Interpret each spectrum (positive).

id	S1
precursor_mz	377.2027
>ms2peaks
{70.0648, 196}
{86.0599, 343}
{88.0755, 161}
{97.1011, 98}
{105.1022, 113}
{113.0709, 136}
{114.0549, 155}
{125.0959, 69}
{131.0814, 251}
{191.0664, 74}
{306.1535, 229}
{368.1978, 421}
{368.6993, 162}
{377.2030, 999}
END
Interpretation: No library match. No confident formula. Low-mass fragments fit 131.0814 C5H11N2O2+, 125.0959 C8H13O+, 114.0549 C5H8NO2+, 113.0709 C5H9N2O+, 105.1022 C4H13N2O+, 97.1011 C7H13+, 88.0755 C4H10NO+, 86.0599 C4H8NO+, 70.0648 C4H8N+. Retention time: 156 s.

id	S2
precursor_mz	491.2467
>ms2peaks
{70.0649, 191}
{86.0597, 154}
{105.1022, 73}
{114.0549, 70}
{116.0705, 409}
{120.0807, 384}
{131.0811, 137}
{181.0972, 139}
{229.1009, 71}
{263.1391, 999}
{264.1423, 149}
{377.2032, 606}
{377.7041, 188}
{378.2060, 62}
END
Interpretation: Tentative composition C22H36N4NaO7+. Another ion of the same compound would help confirm this. Retention time: 157 s.
Peak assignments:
- 263.1391: C14H19N2O3+
- 229.1009: C18H13+
- 181.0972: C9H13N2O2+
- 131.0811: C5H11N2O2+
- 120.0807: C8H10N+
- 116.0705: C5H10NO2+
- 114.0549: C5H8NO2+
- 105.1022: C4H13N2O+
- 86.0597: C4H8NO+
- 70.0649: C4H8N+

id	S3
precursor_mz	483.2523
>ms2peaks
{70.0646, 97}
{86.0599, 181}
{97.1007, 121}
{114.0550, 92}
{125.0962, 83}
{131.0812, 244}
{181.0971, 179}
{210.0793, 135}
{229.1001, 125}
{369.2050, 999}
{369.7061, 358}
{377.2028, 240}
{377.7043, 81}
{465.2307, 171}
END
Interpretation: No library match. No confident formula. Low-mass fragments fit 131.0812 C5H11N2O2+, 125.0962 C8H13O+, 114.0550 C5H8NO2+, 97.1007 C7H13+, 86.0599 C4H8NO+, 70.0646 C4H8N+. Retention time: 159 s.

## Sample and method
Source: Burkholderia
Instrument: impact
This injection: extract: solid-phase extraction; time: 48 h; medium: LB
Dataset: Burkholderia trimethoprim LB
